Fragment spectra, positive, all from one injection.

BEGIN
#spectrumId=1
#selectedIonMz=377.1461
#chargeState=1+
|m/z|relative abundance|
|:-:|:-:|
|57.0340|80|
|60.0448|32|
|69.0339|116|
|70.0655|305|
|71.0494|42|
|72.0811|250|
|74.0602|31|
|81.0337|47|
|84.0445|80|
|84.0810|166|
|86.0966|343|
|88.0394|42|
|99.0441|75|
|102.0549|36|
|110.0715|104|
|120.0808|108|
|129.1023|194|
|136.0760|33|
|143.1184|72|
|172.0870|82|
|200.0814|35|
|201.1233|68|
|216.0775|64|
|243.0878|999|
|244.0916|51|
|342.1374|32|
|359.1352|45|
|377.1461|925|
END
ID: [M+H]+ of C17H20N4O6, probably Riboflavin, Cc1cc2nc3c(=O)[nH]c(=O)nc-3n(CC(O)C(O)C(O)CO)c2cc1C. Likely class: Pteridines and derivatives. Confidence 0.88. Retention 2.5 min.
Chance of each structure for C17H20N4O6 [M+H]+: Riboflavin, Cc1cc2nc3c(=O)[nH]c(=O)nc-3n(CC(O)C(O)C(O)CO)c2cc1C 0.88; something else 0.12
Peaks: 377.1461 precursor; 359.1352 C17H19N4O5+ loss of H2O; 243.0878 C12H11N4O2+; 216.0775 C11H10N3O2+; 201.1233 C9H17N2O3+; 172.0870 C10H10N3+; 143.1184 C7H15N2O+; 129.1023 C6H13N2O+; 120.0808 C8H10N+; 110.0715 C5H8N3+; 99.0441 C5H7O2+; 88.0394 C3H6NO2+; 86.0966 C5H12N+; 84.0810 C5H10N+; 84.0445 C4H6NO+; 81.0337 C5H5O+; 72.0811 C4H10N+; 71.0494 C4H7O+; 70.0655 C4H8N+; 69.0339 C4H5O+; 57.0340 C3H5O+

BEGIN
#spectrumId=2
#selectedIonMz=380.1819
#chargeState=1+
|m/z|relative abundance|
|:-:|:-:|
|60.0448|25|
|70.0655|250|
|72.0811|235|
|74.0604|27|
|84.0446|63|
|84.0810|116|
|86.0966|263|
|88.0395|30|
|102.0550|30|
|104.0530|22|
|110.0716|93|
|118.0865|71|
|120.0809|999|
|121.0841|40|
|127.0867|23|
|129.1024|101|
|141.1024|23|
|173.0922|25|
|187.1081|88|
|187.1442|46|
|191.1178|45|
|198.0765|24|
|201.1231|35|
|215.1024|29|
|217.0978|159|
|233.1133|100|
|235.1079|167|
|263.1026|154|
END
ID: Tentatively Phe-Asp-Val, CC(C)C(NC(=O)C(CC(=O)O)NC(=O)C(N)Cc1ccccc1)C(=O)O or a related isomer (C18H25N3O6, [M+H]+). Likely class: Carboxylic acids and derivatives. Confidence 0.67. Retention 2.6 min.
Chance of each structure for C18H25N3O6 [M+H]+: Phe-Asp-Val, CC(C)C(NC(=O)C(CC(=O)O)NC(=O)C(N)Cc1ccccc1)C(=O)O 0.67; something else 0.33
Peaks: 263.1026 C13H15N2O4+; 235.1079 C12H15N2O3+; 233.1133 C9H17N2O5+; 217.0978 C12H13N2O2+; 191.1178 C11H15N2O+; 187.1442 C9H19N2O2+; 187.1081 C8H15N2O3+; 129.1024 C6H13N2O+; 120.0809 C8H10N+; 118.0865 C5H12NO2+; 110.0716 C5H8N3+; 86.0966 C5H12N+; 84.0810 C5H10N+; 84.0446 C4H6NO+; 72.0811 C4H10N+; 70.0655 C4H8N+

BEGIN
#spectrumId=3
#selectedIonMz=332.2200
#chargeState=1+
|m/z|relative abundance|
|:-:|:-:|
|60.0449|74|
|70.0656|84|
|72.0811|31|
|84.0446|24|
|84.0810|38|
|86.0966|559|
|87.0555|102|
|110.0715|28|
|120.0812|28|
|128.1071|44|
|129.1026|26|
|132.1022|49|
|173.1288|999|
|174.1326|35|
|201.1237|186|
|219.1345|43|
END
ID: Tentatively Ser-Ile-Leu, CCC(C)C(NC(=O)C(N)CO)C(=O)NC(CC(C)C)C(=O)O or a related isomer (C15H29N3O5, [M+H]+). Likely class: Carboxylic acids and derivatives. Confidence 0.51. Retention 2.7 min.
Chance of each structure for C15H29N3O5 [M+H]+: Ser-Ile-Ile, CCC(C)C(NC(=O)C(NC(=O)C(N)CO)C(C)CC)C(=O)O 0.16; Ser-Ile-Leu, CCC(C)C(NC(=O)C(N)CO)C(=O)NC(CC(C)C)C(=O)O 0.10; Ser-Leu-Leu, CC(C)CC(NC(=O)C(CC(C)C)NC(=O)C(N)CO)C(=O)O 0.04; Ser-Leu-Ile, CCC(C)C(NC(=O)C(CC(C)C)NC(=O)C(N)CO)C(=O)O 0.04; something else 0.66
Peaks: 219.1345 C9H19N2O4+; 201.1237 C9H17N2O3+; 173.1288 C8H17N2O2+; 132.1022 C6H14NO2+; 128.1071 C7H14NO+; 87.0555 C3H7N2O+; 86.0966 C5H12N+; 70.0656 C4H8N+; 60.0449 C2H6NO+

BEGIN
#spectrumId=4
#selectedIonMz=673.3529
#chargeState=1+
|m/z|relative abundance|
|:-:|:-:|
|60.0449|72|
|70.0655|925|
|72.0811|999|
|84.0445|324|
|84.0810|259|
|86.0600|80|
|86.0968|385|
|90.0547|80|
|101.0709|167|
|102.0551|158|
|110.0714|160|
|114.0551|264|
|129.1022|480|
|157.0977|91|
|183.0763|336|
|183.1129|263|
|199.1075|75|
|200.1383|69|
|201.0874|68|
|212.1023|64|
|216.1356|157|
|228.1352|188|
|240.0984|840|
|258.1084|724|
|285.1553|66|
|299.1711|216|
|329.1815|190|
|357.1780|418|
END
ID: Likely formula C28H48N8O11 ([M+H]+, ion C28H49N8O11+). Confidence 0.70. Retention 2.5 min.
Peaks: 258.1084 C10H16N3O5+; 240.0984 C10H14N3O4+; 228.1352 C10H18N3O3+; 201.0874 C8H13N2O4+; 199.1075 C9H15N2O3+; 183.1129 C9H15N2O2+; 183.0763 C8H11N2O3+; 157.0977 C7H13N2O2+; 129.1022 C6H13N2O+; 114.0551 C5H8NO2+; 110.0714 C5H8N3+; 102.0551 C4H8NO2+; 101.0709 C4H9N2O+; 90.0547 C3H8NO2+; 86.0968 C5H12N+; 86.0600 C4H8NO+; 84.0810 C5H10N+; 84.0445 C4H6NO+; 72.0811 C4H10N+; 70.0655 C4H8N+; 60.0449 C2H6NO+

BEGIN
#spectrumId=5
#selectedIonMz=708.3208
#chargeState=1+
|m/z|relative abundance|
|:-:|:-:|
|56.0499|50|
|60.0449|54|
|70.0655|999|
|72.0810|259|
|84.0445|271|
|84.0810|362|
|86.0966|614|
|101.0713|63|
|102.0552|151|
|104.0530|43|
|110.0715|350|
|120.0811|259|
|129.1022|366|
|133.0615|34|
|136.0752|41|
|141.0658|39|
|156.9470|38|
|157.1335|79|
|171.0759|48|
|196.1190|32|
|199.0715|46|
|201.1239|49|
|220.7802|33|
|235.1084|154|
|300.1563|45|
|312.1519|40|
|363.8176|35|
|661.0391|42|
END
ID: Likely formula C31H45N7O12 ([M+H]+, ion C31H46N7O12+). A better scan would help confirm this. Confidence 0.88. Retention 2.7 min.
Peaks: 235.1084 C12H15N2O3+; 201.1239 C9H17N2O3+; 199.0715 C8H11N2O4+; 171.0759 C7H11N2O3+; 157.1335 C8H17N2O+; 136.0752 C8H10NO+; 129.1022 C6H13N2O+; 120.0811 C8H10N+; 110.0715 C5H8N3+; 102.0552 C4H8NO2+; 101.0713 C4H9N2O+; 86.0966 C5H12N+; 84.0810 C5H10N+; 84.0445 C4H6NO+; 72.0810 C4H10N+; 70.0655 C4H8N+; 60.0449 C2H6NO+; 56.0499 C3H6N+

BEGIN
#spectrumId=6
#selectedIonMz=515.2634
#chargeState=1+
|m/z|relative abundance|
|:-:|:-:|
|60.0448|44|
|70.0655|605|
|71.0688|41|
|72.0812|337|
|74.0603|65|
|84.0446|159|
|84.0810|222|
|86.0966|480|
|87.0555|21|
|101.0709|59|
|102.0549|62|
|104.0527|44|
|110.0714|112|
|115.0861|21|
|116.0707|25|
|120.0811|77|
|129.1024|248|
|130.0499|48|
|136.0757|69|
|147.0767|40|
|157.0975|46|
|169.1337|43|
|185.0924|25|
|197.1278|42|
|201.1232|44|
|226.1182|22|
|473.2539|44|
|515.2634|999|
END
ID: Likely formula C28H36N4O4 ([M+Na]+, ion C28H36N4NaO4+). This ion alone may not settle the call. Confidence 0.79. Retention 2.6 min.
Peaks: 515.2634 precursor; 473.2539 C26H34N4NaO3+ loss of C2H2O; 201.1232 C9H17N2O3+; 197.1278 C10H17N2O2+; 185.0924 C8H13N2O3+; 169.1337 C9H17N2O+; 157.0975 C7H13N2O2+; 147.0767 C5H11N2O3+; 136.0757 C8H10NO+; 130.0499 C5H8NO3+; 129.1024 C6H13N2O+; 120.0811 C8H10N+; 116.0707 C5H10NO2+; 110.0714 C5H8N3+; 102.0549 C4H8NO2+; 101.0709 C4H9N2O+; 86.0966 C5H12N+; 84.0810 C5H10N+; 84.0446 C4H6NO+; 74.0603 C3H8NO+; 72.0812 C4H10N+; 70.0655 C4H8N+; 60.0448 C2H6NO+

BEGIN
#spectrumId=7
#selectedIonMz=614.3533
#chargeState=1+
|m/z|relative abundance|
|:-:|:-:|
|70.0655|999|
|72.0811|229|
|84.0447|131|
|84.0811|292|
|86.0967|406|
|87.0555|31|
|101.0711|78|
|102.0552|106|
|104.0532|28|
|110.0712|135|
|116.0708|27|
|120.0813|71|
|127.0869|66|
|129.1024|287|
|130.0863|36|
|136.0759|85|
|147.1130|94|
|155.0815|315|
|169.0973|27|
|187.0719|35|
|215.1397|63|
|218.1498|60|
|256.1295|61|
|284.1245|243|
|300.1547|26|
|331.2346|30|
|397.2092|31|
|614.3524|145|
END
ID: Ion formula probably C27H48N7O9+. Confidence 0.70. Retention 2.7 min.
Peaks: 614.3524 precursor; 284.1245 C12H18N3O5+; 256.1295 C11H18N3O4+; 218.1498 C9H20N3O3+; 215.1397 C10H19N2O3+; 155.0815 C7H11N2O2+; 147.1130 C6H15N2O2+; 136.0759 C8H10NO+; 129.1024 C6H13N2O+; 127.0869 C6H11N2O+; 120.0813 C8H10N+; 110.0712 C5H8N3+; 102.0552 C4H8NO2+; 101.0711 C4H9N2O+; 86.0967 C5H12N+; 84.0811 C5H10N+; 84.0447 C4H6NO+; 72.0811 C4H10N+; 70.0655 C4H8N+

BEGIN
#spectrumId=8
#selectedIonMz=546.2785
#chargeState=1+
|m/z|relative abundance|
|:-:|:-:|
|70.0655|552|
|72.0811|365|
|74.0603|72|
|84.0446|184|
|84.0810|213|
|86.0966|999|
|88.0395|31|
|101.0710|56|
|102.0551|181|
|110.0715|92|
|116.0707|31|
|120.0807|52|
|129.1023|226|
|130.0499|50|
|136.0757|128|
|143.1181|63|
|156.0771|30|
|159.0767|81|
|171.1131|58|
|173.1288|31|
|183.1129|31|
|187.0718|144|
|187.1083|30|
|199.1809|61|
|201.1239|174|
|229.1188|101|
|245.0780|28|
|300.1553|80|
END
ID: Likely formula C23H39N5O10 ([M+H]+, ion C23H40N5O10+). A better scan would help confirm this. Confidence 0.72. Retention 2.4 min.
Peaks: 300.1553 C13H22N3O5+; 229.1188 C10H17N2O4+; 201.1239 C9H17N2O3+; 199.1809 C11H23N2O+; 187.0718 C7H11N2O4+; 171.1131 C8H15N2O2+; 159.0767 C6H11N2O3+; 143.1181 C7H15N2O+; 136.0757 C8H10NO+; 130.0499 C5H8NO3+; 129.1023 C6H13N2O+; 120.0807 C8H10N+; 110.0715 C5H8N3+; 102.0551 C4H8NO2+; 101.0710 C4H9N2O+; 86.0966 C5H12N+; 84.0810 C5H10N+; 84.0446 C4H6NO+; 74.0603 C3H8NO+; 72.0811 C4H10N+; 70.0655 C4H8N+

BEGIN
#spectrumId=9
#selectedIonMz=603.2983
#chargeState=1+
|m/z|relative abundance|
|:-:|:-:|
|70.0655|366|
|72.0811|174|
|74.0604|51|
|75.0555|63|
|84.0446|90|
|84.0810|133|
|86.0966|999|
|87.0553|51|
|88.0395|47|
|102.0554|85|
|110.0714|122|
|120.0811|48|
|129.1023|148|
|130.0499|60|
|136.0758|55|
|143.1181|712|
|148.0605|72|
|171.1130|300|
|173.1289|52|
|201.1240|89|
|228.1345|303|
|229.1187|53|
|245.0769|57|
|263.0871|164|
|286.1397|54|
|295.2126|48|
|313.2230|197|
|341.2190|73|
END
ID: Ion formula probably C25H43N6O11+. Confidence 0.71. Retention 2.6 min.
Peaks: 341.2190 C16H29N4O4+; 313.2230 C15H29N4O3+; 286.1397 C12H20N3O5+; 263.0871 C9H15N2O7+; 245.0769 C9H13N2O6+; 229.1187 C10H17N2O4+; 228.1345 C10H18N3O3+; 201.1240 C9H17N2O3+; 173.1289 C8H17N2O2+; 171.1130 C8H15N2O2+; 148.0605 C5H10NO4+; 143.1181 C7H15N2O+; 136.0758 C8H10NO+; 130.0499 C5H8NO3+; 129.1023 C6H13N2O+; 120.0811 C8H10N+; 110.0714 C5H8N3+; 102.0554 C4H8NO2+; 88.0395 C3H6NO2+; 87.0553 C3H7N2O+; 86.0966 C5H12N+; 84.0810 C5H10N+; 84.0446 C4H6NO+; 75.0555 C2H7N2O+; 74.0604 C3H8NO+; 72.0811 C4H10N+; 70.0655 C4H8N+

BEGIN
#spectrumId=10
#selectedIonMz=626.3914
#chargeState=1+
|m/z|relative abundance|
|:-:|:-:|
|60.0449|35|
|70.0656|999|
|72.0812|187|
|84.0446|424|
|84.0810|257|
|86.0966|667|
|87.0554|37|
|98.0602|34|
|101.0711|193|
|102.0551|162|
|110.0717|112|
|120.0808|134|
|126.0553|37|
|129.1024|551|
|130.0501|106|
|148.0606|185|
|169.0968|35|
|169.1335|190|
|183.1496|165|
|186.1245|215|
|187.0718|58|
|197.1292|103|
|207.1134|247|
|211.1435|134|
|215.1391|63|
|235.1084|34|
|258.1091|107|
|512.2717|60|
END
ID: Low-mass fragments fit 148.0606 C5H10NO4+, 130.0501 C5H8NO3+, 129.1024 C6H13N2O+, 120.0808 C8H10N+, 110.0717 C5H8N3+, 102.0551 C4H8NO2+, 101.0711 C4H9N2O+, 86.0966 C5H12N+, 84.0810 C5H10N+, 84.0446 C4H6NO+, 72.0812 C4H10N+, 70.0656 C4H8N+. Ranked ion formulas (unconfirmed): C34H52N5O6+ 0.14. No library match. Retention 2.7 min.

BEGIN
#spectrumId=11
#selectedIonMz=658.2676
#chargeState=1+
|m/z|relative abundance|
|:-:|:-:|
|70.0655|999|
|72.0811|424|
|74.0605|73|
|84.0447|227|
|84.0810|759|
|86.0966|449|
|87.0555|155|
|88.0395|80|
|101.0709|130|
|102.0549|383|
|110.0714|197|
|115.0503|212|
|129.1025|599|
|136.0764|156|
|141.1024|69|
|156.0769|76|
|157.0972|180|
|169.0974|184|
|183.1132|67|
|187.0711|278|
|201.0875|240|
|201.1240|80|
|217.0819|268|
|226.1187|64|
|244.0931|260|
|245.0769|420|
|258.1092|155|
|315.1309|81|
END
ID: Low-mass fragments fit 169.0974 C8H13N2O2+, 157.0972 C7H13N2O2+, 156.0769 C6H10N3O2+, 141.1024 C7H13N2O+, 136.0764 C8H10NO+, 129.1025 C6H13N2O+, 115.0503 C4H7N2O2+, 110.0714 C5H8N3+, 102.0549 C4H8NO2+, 101.0709 C4H9N2O+, 88.0395 C3H6NO2+, 87.0555 C3H7N2O+, 86.0966 C5H12N+, 84.0810 C5H10N+, 84.0447 C4H6NO+, 74.0605 C3H8NO+, 72.0811 C4H10N+, 70.0655 C4H8N+. Ranked ion formulas (unconfirmed): C25H44N3O17+ 0.19. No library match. Retention 2.4 min.

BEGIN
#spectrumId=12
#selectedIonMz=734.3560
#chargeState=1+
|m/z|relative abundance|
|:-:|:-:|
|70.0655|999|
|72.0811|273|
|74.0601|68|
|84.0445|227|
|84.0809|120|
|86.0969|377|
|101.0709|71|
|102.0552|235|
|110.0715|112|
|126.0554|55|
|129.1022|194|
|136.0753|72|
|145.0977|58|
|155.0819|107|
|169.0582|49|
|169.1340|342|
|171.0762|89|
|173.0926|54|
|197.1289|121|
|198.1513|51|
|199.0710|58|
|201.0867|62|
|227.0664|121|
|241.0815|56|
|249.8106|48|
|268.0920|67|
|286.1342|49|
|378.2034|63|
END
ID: Ion formula probably C30H52N7O14+. A better scan would help confirm this. Confidence 0.80. Retention 2.5 min.
Peaks: 286.1342 C19H16N3+; 241.0815 C10H13N2O5+; 227.0664 C9H11N2O5+; 201.0867 C8H13N2O4+; 199.0710 C8H11N2O4+; 197.1289 C10H17N2O2+; 173.0926 C7H13N2O3+; 171.0762 C7H11N2O3+; 169.1340 C9H17N2O+; 155.0819 C7H11N2O2+; 145.0977 C6H13N2O2+; 136.0753 C8H10NO+; 129.1022 C6H13N2O+; 126.0554 C6H8NO2+; 110.0715 C5H8N3+; 102.0552 C4H8NO2+; 101.0709 C4H9N2O+; 86.0969 C5H12N+; 84.0809 C5H10N+; 84.0445 C4H6NO+; 74.0601 C3H8NO+; 72.0811 C4H10N+; 70.0655 C4H8N+

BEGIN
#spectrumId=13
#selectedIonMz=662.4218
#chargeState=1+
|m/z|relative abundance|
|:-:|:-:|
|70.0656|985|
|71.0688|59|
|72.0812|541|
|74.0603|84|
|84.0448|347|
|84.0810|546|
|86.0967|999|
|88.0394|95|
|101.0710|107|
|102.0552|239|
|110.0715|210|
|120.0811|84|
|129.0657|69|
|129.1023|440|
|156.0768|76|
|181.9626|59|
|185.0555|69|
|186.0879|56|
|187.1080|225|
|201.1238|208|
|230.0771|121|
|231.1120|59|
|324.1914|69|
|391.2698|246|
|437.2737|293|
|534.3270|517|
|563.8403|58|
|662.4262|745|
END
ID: Low-mass fragments fit 156.0768 C6H10N3O2+, 129.1023 C6H13N2O+, 129.0657 C5H9N2O2+, 120.0811 C8H10N+, 110.0715 C5H8N3+, 102.0552 C4H8NO2+, 101.0710 C4H9N2O+, 88.0394 C3H6NO2+, 86.0967 C5H12N+, 84.0810 C5H10N+, 84.0448 C4H6NO+, 74.0603 C3H8NO+, 72.0812 C4H10N+, 70.0656 C4H8N+. No formula scored well. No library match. Retention 2.5 min.

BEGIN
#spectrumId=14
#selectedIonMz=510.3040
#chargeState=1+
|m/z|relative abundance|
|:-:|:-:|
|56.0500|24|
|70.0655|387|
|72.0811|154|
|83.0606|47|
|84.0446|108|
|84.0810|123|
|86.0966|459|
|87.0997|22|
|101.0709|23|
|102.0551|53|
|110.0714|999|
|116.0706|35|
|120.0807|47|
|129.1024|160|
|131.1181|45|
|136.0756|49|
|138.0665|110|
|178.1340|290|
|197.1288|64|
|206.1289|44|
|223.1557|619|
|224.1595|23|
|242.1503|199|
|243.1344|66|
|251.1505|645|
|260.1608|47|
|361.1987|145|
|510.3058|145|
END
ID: Likely formula C23H39N7O6 ([M+H]+, ion C23H40N7O6+). Confidence 0.76. Retention 2.5 min.
Peaks: 510.3058 precursor; 361.1987 C17H25N6O3+; 260.1608 C11H22N3O4+; 251.1505 C12H19N4O2+; 243.1344 C11H19N2O4+; 242.1503 C11H20N3O3+; 223.1557 C11H19N4O+; 206.1289 C11H16N3O+; 197.1288 C10H17N2O2+; 178.1340 C10H16N3+; 138.0665 C6H8N3O+; 136.0756 C8H10NO+; 131.1181 C6H15N2O+; 129.1024 C6H13N2O+; 120.0807 C8H10N+; 110.0714 C5H8N3+; 102.0551 C4H8NO2+; 86.0966 C5H12N+; 84.0810 C5H10N+; 84.0446 C4H6NO+; 83.0606 C4H7N2+; 72.0811 C4H10N+; 70.0655 C4H8N+

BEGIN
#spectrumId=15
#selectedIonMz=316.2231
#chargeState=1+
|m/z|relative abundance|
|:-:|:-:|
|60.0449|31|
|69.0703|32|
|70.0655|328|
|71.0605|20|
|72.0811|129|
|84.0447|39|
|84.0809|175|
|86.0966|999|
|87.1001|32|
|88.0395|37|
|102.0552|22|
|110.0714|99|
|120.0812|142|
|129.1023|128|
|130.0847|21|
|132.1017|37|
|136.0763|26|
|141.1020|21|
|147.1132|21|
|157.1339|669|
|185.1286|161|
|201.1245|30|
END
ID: Tentatively Ala-Leu-Ile, CCC(C)C(NC(=O)C(CC(C)C)NC(=O)C(C)N)C(=O)O or a related isomer (C15H29N3O4, [M+H]+). Confidence 0.51. Retention 2.6 min.
Peaks: 185.1286 C9H17N2O2+; 157.1339 C8H17N2O+; 129.1023 C6H13N2O+; 120.0812 C8H10N+; 110.0714 C5H8N3+; 86.0966 C5H12N+; 84.0809 C5H10N+; 72.0811 C4H10N+; 70.0655 C4H8N+

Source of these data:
Organism or sample type: Mus musculus
Instrument: Q Exactive
Study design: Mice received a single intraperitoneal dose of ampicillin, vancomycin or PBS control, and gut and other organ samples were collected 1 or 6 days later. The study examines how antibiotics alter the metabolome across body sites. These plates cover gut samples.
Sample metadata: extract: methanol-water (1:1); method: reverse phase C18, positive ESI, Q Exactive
Title: ABX 3D Mouse Plates 1-16
